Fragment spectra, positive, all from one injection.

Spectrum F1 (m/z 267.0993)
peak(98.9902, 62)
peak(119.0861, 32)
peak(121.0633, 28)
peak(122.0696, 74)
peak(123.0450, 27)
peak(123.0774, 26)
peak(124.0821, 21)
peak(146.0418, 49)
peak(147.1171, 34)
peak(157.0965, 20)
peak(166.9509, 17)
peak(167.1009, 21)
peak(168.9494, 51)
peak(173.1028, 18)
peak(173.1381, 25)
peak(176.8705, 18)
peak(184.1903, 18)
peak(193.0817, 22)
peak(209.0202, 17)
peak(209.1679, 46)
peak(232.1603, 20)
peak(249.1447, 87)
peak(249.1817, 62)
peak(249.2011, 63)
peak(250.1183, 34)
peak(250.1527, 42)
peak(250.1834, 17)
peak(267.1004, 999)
Tentative composition C17H15O3+. This spectrum alone may not be enough to confirm it. It comes off at 0.5 min.

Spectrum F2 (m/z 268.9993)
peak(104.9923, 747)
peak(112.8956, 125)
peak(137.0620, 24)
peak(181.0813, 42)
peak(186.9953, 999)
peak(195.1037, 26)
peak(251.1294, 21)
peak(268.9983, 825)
Likely salt cluster ion: C6H9O6Na4+. (p = 0.97). It comes off at 0.4 min.

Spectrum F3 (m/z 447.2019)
peak(59.0627, 565)
peak(60.0654, 61)
peak(105.0691, 59) C8H9+
peak(119.0826, 41)
peak(120.0926, 48)
peak(129.0568, 45)
peak(133.0641, 999) C9H9O+
peak(149.0536, 82)
peak(151.0705, 50)
peak(279.1187, 353)
peak(295.1136, 60)
peak(297.1347, 454) C15H21O6+
peak(349.0768, 43)
peak(364.9631, 131)
peak(365.0447, 53)
peak(387.0009, 55)
peak(387.0606, 37)
peak(387.2272, 37)
peak(388.1899, 110) C22H28O6+•
peak(389.0012, 37)
peak(411.1813, 178) C24H27O6+ (loss of 2 H2O)
peak(412.2147, 38)
peak(427.8256, 38)
peak(429.1888, 891) C24H29O7+ (loss of H2O)
peak(429.3063, 67)
peak(430.1291, 48)
peak(430.1956, 322) C24H30O7+•
peak(430.2623, 96)
C24H31O8+; most likely C24H30O8 as [M+H]+. No structure assigned. (p = 0.89). It comes off at 0.5 min.

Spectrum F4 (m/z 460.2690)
peak(107.0854, 15)
peak(119.0852, 436) C9H11+
peak(129.0548, 14)
peak(135.0797, 134) C9H11O+
peak(281.1373, 79) C15H21O5+
peak(295.1180, 19)
peak(397.2024, 18)
peak(415.2120, 664) C24H31O6+ (loss of C2H7N)
peak(443.2056, 73)
peak(460.2692, 999) precursor
Tentative composition C26H38NO6+. (p = 0.59). It comes off at 0.6 min.

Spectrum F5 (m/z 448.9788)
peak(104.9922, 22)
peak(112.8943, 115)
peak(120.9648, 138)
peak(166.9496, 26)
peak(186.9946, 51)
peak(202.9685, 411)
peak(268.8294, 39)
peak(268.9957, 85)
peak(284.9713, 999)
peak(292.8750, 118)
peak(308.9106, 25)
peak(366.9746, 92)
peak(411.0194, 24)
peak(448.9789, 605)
Reads as inorganic or metal-containing ion. (p = 0.80). It comes off at 0.4 min.

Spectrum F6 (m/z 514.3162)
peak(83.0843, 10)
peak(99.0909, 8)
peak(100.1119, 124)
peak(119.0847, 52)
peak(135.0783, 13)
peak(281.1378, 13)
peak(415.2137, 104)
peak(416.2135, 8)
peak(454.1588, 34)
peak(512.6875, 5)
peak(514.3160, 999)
Fragments with one fitting formula: 119.0847 C9H11+, 100.1119 C6H14N+, 99.0909 C5H11N2+, 83.0843 C6H11+. No formula scored well. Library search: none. It comes off at 0.6 min.

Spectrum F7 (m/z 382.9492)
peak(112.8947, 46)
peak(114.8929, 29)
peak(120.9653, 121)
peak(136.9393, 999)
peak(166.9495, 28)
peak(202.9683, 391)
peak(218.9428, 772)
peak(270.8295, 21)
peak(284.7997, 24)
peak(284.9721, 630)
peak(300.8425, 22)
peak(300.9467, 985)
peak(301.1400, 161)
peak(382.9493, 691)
Reads as inorganic or metal-containing ion. (p = 0.80). It comes off at 0.4 min.

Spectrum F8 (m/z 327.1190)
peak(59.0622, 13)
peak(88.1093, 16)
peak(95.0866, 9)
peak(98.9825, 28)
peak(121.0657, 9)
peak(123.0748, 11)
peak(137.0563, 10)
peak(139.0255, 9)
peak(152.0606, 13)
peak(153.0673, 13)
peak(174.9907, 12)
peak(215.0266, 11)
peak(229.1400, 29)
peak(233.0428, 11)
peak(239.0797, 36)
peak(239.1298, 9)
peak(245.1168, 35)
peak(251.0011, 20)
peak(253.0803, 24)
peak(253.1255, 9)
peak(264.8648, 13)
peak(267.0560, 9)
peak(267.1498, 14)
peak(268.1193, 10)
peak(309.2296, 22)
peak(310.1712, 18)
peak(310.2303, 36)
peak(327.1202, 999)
Tentative composition C14H19N2O7+. This spectrum alone may not be enough to confirm it. It comes off at 0.5 min.

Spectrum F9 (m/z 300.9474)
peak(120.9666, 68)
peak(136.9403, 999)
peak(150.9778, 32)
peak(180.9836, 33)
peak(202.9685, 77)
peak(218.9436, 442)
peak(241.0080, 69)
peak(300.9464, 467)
Reads as inorganic or metal-containing ion. (p = 0.80). It comes off at 0.4 min.

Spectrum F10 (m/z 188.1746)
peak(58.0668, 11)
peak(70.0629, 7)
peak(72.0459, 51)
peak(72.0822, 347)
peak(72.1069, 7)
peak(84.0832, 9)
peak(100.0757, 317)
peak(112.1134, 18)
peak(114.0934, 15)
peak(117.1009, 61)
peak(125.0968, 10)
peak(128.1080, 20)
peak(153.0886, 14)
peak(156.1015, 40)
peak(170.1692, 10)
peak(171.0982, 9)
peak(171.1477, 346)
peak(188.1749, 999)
Tentative composition C9H22N3O+. This scan alone may not settle the call. It comes off at 0.5 min.

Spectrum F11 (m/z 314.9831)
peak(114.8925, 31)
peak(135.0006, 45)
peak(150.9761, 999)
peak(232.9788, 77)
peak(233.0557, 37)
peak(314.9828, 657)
Reads as inorganic or metal-containing ion. (p = 0.80). It comes off at 0.4 min.

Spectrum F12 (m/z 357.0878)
peak(135.0012, 31)
peak(181.0737, 54) C10H10N2Na+
peak(182.0236, 211)
peak(197.9751, 10)
peak(198.0516, 451) C10H9NNaO2+
peak(239.0791, 32) C12H12N2NaO2+
peak(253.1307, 18)
peak(274.9631, 19)
peak(285.1028, 21) C14H18N2NaOS+ (loss of C2O3)
peak(299.0076, 10)
peak(313.0975, 95) C15H18N2NaO2S+ (loss of CO2)
peak(329.0958, 19)
peak(357.0873, 999) precursor
Likely Penicillin G, CC1(C)SC2C(NC(=O)Cc3ccccc3)C(=O)N2C1C(=O)O or a close isomer (C16H18N2O4S, [M+Na]+). Likely class: Peptidomimetics. (p = 0.89). It comes off at 0.4 min.
Candidates for C16H18N2O4S [M+Na]+, with the chance of each: Penicillin G, CC1(C)SC2C(NC(=O)Cc3ccccc3)C(=O)N2C1C(=O)O 89%; not listed 11%

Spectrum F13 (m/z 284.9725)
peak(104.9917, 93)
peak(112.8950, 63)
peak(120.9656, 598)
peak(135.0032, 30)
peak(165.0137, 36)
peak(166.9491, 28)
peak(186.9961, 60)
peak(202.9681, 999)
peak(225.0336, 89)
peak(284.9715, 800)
Reads as inorganic or metal-containing ion. (p = 0.80). It comes off at 0.4 min.

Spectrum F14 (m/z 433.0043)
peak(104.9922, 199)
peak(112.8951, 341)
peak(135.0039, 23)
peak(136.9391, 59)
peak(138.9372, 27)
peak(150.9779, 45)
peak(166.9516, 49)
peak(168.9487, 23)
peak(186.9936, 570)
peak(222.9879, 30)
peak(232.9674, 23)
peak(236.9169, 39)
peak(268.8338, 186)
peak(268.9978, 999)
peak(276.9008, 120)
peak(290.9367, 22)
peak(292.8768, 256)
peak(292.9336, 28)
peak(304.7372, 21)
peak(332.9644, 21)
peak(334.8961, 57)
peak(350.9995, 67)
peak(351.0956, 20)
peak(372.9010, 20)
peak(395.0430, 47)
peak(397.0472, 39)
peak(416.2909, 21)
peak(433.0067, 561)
Reads as inorganic or metal-containing ion. (p = 0.80). It comes off at 0.4 min.

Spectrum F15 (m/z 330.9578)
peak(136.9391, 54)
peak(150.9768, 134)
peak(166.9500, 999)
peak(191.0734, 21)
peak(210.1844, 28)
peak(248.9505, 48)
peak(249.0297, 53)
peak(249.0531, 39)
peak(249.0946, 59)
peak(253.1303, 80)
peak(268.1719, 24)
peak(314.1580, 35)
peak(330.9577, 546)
Reads as inorganic or metal-containing ion. (p = 0.80). It comes off at 0.4 min.

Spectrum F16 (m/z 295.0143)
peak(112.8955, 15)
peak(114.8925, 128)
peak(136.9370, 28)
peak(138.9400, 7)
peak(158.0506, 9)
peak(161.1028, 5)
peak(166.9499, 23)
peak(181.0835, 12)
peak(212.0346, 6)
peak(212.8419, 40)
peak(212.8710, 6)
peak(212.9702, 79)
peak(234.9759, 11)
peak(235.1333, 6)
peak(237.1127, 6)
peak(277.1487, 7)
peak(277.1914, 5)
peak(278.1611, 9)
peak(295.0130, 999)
Reads as inorganic or metal-containing ion. (p = 0.80). It comes off at 0.4 min.

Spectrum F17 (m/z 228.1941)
peak(55.0576, 77)
peak(67.0557, 108)
peak(69.0722, 38)
peak(79.0565, 23)
peak(81.0700, 135) C6H9+
peak(83.0867, 55)
peak(93.0711, 38)
peak(95.0856, 237) C7H11+
peak(97.1006, 42) C7H13+
peak(109.1003, 182) C8H13+
peak(111.0797, 24) C7H11O+
peak(119.0846, 53) C9H11+
peak(123.1165, 25) C9H15+
peak(133.0999, 73)
peak(135.1159, 31) C10H15+ (loss of C3H11NO2)
peak(137.0940, 33)
peak(147.1158, 49) C11H15+ (loss of C2H11NO2)
peak(149.0597, 51)
peak(149.1323, 24) C11H17+ (loss of C2H9NO2)
peak(151.1089, 27)
peak(151.1485, 54) C11H19+ (loss of C2H7NO2)
peak(165.1638, 22) C12H21+ (loss of CH5NO2)
peak(175.1467, 391)
peak(193.1584, 258) C13H21O+ (loss of H2O + NH3)
peak(211.0973, 22)
peak(211.1330, 22)
peak(211.1684, 246) C13H23O2+ (loss of NH3)
peak(228.1964, 999) precursor
The ion is C13H26NO2+. Likely class: Fatty Acyls. (p = 1.00). It comes off at 0.5 min.

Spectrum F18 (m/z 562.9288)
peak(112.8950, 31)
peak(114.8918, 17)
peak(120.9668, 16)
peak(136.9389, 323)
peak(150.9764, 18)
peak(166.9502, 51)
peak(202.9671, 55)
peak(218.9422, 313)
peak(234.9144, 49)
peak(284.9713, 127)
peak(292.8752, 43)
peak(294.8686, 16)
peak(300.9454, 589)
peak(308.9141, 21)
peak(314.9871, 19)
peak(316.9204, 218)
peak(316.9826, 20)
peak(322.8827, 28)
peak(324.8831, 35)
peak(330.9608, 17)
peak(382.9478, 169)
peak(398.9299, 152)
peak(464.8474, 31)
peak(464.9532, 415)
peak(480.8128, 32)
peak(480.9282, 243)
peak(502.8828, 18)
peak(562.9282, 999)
Reads as inorganic or metal-containing ion. (p = 0.80). It comes off at 0.4 min.

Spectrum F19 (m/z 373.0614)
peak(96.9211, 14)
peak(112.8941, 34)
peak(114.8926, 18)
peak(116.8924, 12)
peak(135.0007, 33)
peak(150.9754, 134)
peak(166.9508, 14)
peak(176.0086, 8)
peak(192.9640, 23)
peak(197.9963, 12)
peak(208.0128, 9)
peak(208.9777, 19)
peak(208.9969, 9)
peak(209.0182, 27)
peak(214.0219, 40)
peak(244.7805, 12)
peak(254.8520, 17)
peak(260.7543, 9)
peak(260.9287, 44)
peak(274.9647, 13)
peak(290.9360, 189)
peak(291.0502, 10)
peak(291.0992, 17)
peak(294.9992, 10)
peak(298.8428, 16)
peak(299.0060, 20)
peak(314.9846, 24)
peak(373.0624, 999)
The ion is C16H18KN2O4S+. Another ion of the same compound would help confirm this. It comes off at 0.4 min.

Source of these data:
Sample origin: Homo sapiens
Method: positive mode QTOF lipidomics
Material: cultured hepatoma cells
Treatment: oleic acid 200 uM
Genotype: GCKR P446L overexpression
Strain: HuH-7 Lok
Medium: delipidated serum DMEM
Time: 24 h
Dataset: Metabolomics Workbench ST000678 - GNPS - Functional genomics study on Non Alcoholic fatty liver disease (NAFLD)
